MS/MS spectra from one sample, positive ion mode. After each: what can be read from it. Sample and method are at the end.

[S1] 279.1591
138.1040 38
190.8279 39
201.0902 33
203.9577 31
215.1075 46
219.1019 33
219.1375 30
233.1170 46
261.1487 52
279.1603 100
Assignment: Tentative composition C16H23O4+. RT = 20 s

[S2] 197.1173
113.0595 5 C6H9O2+ loss of C5H8O
133.1002 8 C10H13+ loss of CH2O2 + H2O
135.1164 25 C10H15+ loss of CH2O3
151.0748 10 C9H11O2+ loss of C2H6O
161.0960 9 C11H13O+ loss of 2 H2O
165.0536 6
169.0494 7
179.0702 7
179.1058 51 C11H15O2+ loss of H2O
197.1166 100 C11H17O3+ (precursor)
Assignment: Tentatively Loliolide, CC1(C)CC(O)CC2(C)OC(=O)C=C12 (C11H16O3, [M+H]+). RT = 21 s.
Possible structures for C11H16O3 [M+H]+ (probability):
  Loliolide, CC1(C)CC(O)CC2(C)OC(=O)C=C12: 58%
  none of these: 42%

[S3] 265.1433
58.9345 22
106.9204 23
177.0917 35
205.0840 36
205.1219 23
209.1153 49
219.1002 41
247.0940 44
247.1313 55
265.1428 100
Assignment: The ion is C15H21O4+. RT = 27 s

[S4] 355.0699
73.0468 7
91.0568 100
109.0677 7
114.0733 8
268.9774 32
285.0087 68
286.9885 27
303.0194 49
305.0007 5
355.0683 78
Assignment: Likely siloxane background ion. This scan alone may not settle the call. RT = 30 s

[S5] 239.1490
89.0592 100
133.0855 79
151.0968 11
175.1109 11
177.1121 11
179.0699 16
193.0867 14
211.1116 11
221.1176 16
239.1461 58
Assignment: Small ions: 151.0968 C7H11N4+, 133.0855 C6H13O3+, 89.0592 C4H9O2+. Often a marker: 133.0855 (polyethylene glycol unit), 89.0592 (polyethylene glycol unit); isomers are possible. Candidate ion formulas, none certain: C10H23O6+ (score 0.47, explains 39%). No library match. RT = 33 s

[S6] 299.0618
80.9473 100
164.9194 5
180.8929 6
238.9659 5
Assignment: Likely inorganic or metal-containing ion. RT = 34 s

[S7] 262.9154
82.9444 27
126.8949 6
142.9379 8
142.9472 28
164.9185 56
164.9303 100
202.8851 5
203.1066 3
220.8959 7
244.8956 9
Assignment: Likely inorganic or metal-containing ion. RT = 36 s

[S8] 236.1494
84.0439 20 C4H6NO+
103.0384 10 C4H7O3+
116.0701 74 C5H10NO2+
130.0493 3
144.0650 8
162.0755 4 C6H12NO4+ loss of C4H10O
186.0757 5
204.0861 10
218.1012 9
236.1475 100 C10H22NO5+ (precursor)
Assignment: Tentative composition C10H22NO5+. RT = 38 s

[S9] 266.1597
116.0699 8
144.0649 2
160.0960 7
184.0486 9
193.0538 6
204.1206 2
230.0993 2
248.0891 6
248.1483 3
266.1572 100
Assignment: Tentative composition C11H24NO6+. This spectrum alone may not be enough to confirm it. RT = 51 s

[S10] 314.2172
89.0591 68 C4H9O2+
101.0591 55 C5H9O2+
107.0694 24 C4H11O3+
133.0854 38 C6H13O3+
145.0853 56 C7H13O3+
151.0958 24 C6H15O4+
163.0952 24 C7H15O4+
207.1228 16
230.1856 29
269.1582 100 C11H25O7+ loss of C2H7N
Assignment: Likely formula C13H28O7 ([M+NH4]+, ion C13H32NO7+). RT = 53 s

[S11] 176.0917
84.0438 46 C4H6NO+ loss of C3H8O3
116.0700 94 C5H10NO2+ loss of C2H4O2
144.0649 100 C6H10NO3+ loss of CH4O
148.0750 3
158.0805 18 C7H12NO3+ loss of H2O
159.0645 22 C7H11O4+ loss of NH3
176.0910 46 C7H14NO4+ (precursor)
Assignment: Tentatively dimethyl 2-aminopentanedioate, COC(=O)CCC(N)C(=O)OC (C7H13NO4, [M+H]+). RT = 55 s.
Possible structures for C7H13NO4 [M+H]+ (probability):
  dimethyl 2-aminopentanedioate, COC(=O)CCC(N)C(=O)OC: 69%
  none of these: 31%

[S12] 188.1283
84.0438 57 C4H6NO+
103.0382 82 C4H7O3+ loss of C5H11N
128.0700 81 C6H10NO2+ loss of C3H8O
129.0538 49 C6H9O3+ loss of C3H9N
146.0803 92 C6H12NO3+ loss of C3H6
160.0746 52
164.9841 100
168.0564 90
170.0809 54
188.1278 98 C9H18NO3+ (precursor)
Assignment: Tentative composition C9H18NO3+. RT = 65 s

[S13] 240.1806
89.0592 30 C4H9O2+
133.0854 28
151.0957 8 C6H15O4+ loss of C4H11NO
177.1124 5
194.0796 10
195.1223 100 C8H19O5+ loss of C2H7N
222.0391 9
222.0738 26
222.1131 7
222.1494 7
Assignment: Tentatively 3,6,9,12-Tetraoxatetradecan-1-ol, CCOCCOCCOCCOCCO (C10H22O5, [M+NH4]+). RT = 72 s.
Possible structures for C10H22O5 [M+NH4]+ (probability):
  3,6,9,12-Tetraoxatetradecan-1-ol, CCOCCOCCOCCOCCO: 61%
  none of these: 39%

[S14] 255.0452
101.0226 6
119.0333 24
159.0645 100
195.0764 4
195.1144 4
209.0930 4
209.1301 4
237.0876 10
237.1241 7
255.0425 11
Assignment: Small ions: 159.0645 C7H11O4+, 119.0333 C4H7O4+, 101.0226 C4H5O3+. Formula: undetermined. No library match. RT = 73 s

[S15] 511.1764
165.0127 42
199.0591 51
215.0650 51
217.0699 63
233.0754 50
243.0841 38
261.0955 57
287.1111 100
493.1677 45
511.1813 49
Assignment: Formula: undetermined. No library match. RT = 76 s

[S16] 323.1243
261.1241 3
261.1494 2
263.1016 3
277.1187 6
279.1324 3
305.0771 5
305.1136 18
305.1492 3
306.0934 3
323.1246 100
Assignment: Neutral losses: H2O to 305.1136, CH2O2 to 277.1187, C2H4O2 to 263.1016. Formula: undetermined. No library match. RT = 78 s

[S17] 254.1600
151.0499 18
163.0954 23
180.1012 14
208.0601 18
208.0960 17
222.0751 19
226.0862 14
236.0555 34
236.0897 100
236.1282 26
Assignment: The ion is C10H24NO6+. This scan alone may not settle the call. RT = 86 s

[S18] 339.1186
275.1013 6 C14H15N2O4+ loss of CH2O2 + H2O
277.1177 5 C14H17N2O4+ loss of CH2O3
279.0950 8
293.1115 19 C14H17N2O5+ loss of CH2O2
294.0945 7
303.0953 9 C15H15N2O5+ loss of 2 H2O
321.1066 46 C15H17N2O6+ loss of H2O
321.1430 15
322.0880 11
339.1172 100 C15H19N2O7+ (precursor)
Assignment: Likely formula C15H18N2O7 ([M+H]+, ion C15H19N2O7+). This scan alone may not settle the call. RT = 91 s

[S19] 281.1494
72.0801 1 C4H10N+
136.0752 3 C8H10NO+
235.1102 2
236.0905 1 C12H14NO4+ loss of C2H7N
245.1294 2
263.0649 1
263.1018 6
263.1384 11 C14H19N2O3+ loss of H2O
264.0854 2
281.1479 100 C14H21N2O4+ (precursor)
Assignment: The ion is C14H21N2O4+. This scan alone may not settle the call. RT = 92 s

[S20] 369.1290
291.0978 6
305.1133 5
307.1264 6
319.0922 12
323.1216 7 C15H19N2O6+ loss of CH2O2
333.1071 12 C16H17N2O6+ loss of 2 H2O
337.1009 10 C15H17N2O7+ loss of CH4O
351.1176 100 C16H19N2O7+ loss of H2O
351.1537 6
369.1255 95 C16H21N2O8+ (precursor)
Assignment: Likely formula C16H20N2O8 ([M+H]+, ion C16H21N2O8+). RT = 96 s

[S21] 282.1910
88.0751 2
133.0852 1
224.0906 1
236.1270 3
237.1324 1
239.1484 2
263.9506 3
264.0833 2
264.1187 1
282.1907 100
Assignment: Likely formula C12H27NO6 ([M+H]+, ion C12H28NO6+). RT = 105 s

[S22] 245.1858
114.0907 16 C6H12NO+ from *C(=O)CCCCCN
132.1013 13 C6H14NO2+ from *NCCCCCC(=O)O
209.1640 2
227.1745 11 C12H23N2O2+ loss of H2O
228.1585 65 C12H22NO3+ loss of NH3
245.1848 100 C12H25N2O3+ (precursor)
Assignment: Likely N-(6-aminohexanoyl)-6-aminohexanoic acid, NCCCCCC(=O)NCCCCCC(=O)O (C12H24N2O3, [M+H]+). RT = 110 s.
Possible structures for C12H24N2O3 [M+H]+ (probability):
  N-(6-aminohexanoyl)-6-aminohexanoic acid, NCCCCCC(=O)NCCCCCC(=O)O: 73%
  none of these: 27%

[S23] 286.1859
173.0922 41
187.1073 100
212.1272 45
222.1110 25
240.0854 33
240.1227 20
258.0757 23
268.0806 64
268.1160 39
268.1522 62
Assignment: Formula: undetermined. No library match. RT = 114 s

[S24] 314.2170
89.0592 57 C4H9O2+
101.0591 43 C5H9O2+
107.0697 28 C4H11O3+
119.0696 6 C5H11O3+
133.0853 26 C6H13O3+
145.0853 55 C7H13O3+
151.0958 15 C6H15O4+
163.0958 24 C7H15O4+
207.1219 16
269.1585 100 C11H25O7+ loss of C2H7N
Assignment: Likely formula C13H28O7 ([M+NH4]+, ion C13H32NO7+). RT = 116 s

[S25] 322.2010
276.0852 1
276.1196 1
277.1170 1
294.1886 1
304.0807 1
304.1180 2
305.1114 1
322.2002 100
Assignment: Tentative composition C18H28NO4+. This spectrum alone may not be enough to confirm it. RT = 122 s

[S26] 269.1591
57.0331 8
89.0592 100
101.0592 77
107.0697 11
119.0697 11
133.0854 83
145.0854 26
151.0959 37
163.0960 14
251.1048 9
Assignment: Candidate ion formulas, none certain: C11H25O7+ (score 0.77, explains 77%). The first would be C11H24O7 as [M+H]+. If C11H25O7+: main product ions: 163.0960 C7H15O4+, 151.0959 C6H15O4+, 145.0854 C7H13O3+, 133.0854 C6H13O3+, 119.0697 C5H11O3+, 107.0697 C4H11O3+, 101.0592 C5H9O2+, 89.0592 C4H9O2+, 57.0331 C3H5O+. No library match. RT = 128 s

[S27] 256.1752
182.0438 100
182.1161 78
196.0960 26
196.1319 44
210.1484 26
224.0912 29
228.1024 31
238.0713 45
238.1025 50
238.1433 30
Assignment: Tentative composition C10H26NO6+. Another ion of the same compound would help confirm this. RT = 128 s

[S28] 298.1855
103.0383 76 C4H7O3+
121.0853 34 C5H13O3+
131.0699 39 C6H11O3+
133.0853 76 C6H13O3+
147.0647 28 C6H11O4+
207.1219 100 C9H19O5+ loss of C3H9NO2
235.1169 40 C10H19O6+ loss of C2H9NO
253.1273 95 C10H21O7+ loss of C2H7N
280.0800 35
280.1151 57
Assignment: Likely formula C12H24O7 ([M+NH4]+, ion C12H28NO7+). RT = 136 s.
Possible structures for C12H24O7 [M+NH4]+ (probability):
  CCOC(=O)COCCOCCOCCOCCO: 26%
  none of these: 74%

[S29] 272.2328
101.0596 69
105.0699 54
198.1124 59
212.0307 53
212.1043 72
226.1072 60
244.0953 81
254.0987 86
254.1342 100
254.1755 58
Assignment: Tentative composition C14H30N3O2+. This scan alone may not settle the call. RT = 137 s

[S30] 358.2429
89.0592 83 C4H9O2+
101.0591 100 C5H9O2+
107.0697 15 C4H11O3+
133.0853 97 C6H13O3+
145.0853 56 C7H13O3+
151.0959 47 C6H15O4+
163.0958 33 C7H15O4+
195.1222 33 C8H19O5+
207.1219 20
313.1846 98 C13H29O8+ loss of C2H7N
Assignment: Likely formula C15H32O8 ([M+NH4]+, ion C15H36NO8+). RT = 140 s

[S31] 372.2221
87.0436 28 C4H7O2+
89.0592 35 C4H9O2+
103.0382 34 C4H7O3+
131.0700 47 C6H11O3+
133.0853 41 C6H13O3+
159.0650 25 C7H11O4+
175.0959 55 C8H15O4+
195.1220 100 C8H19O5+
252.1228 25
309.1541 41
Assignment: Tentatively O=C(O)CCOCCOCCOCCOCCOCCOCCO (C15H30O9, [M+NH4]+). This scan alone may not settle the call. RT = 141 s.
Possible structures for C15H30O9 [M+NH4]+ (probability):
  O=C(O)CCOCCOCCOCCOCCOCCOCCO: 66%
  none of these: 34%

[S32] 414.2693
114.0908 3 C6H12NO+
132.1013 3 C6H14NO2+
176.1274 20 C8H18NO3+
220.1535 13 C10H22NO4+
224.0351 2
264.1795 10 C12H26NO5+
301.0981 2
308.2056 9 C14H30NO6+
319.1084 5
414.2679 100 C18H40NO9+ (precursor)
Assignment: Likely formula C18H39NO9 ([M+H]+, ion C18H40NO9+). RT = 142 s.
Possible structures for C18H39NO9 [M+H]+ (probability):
  OCCOCCOCCNCCOCCOCCOCCOCCOCCO: 19%
  OCCOCCOCCN(CCOCCOCCO)CCOCCOCCO: 11%
  OCCOCCOCCOCCOCCN(CCOCCO)CCOCCO (in silico): 3%
  none of these: 67%

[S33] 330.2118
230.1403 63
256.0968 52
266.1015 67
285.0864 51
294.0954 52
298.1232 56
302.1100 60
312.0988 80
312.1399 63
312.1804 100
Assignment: Tentative composition C13H32NO8+. Another ion of the same compound would help confirm this. RT = 144 s

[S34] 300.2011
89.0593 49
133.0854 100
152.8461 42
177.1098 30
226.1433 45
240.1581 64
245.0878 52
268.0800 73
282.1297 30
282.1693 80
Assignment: Tentative composition C12H30NO7+. This scan alone may not settle the call. RT = 155 s

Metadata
Source given for the study: environmental samples
Mass spectrometer: LTQ Orbitrap Elite
Material: seawater or river water
Setting: surf zone
Site: Border Field
Extract: PPL solid-phase extraction
Method: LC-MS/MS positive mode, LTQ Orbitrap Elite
Latitude and longitude as deposited: 32.54 N, 117.13 W
Project: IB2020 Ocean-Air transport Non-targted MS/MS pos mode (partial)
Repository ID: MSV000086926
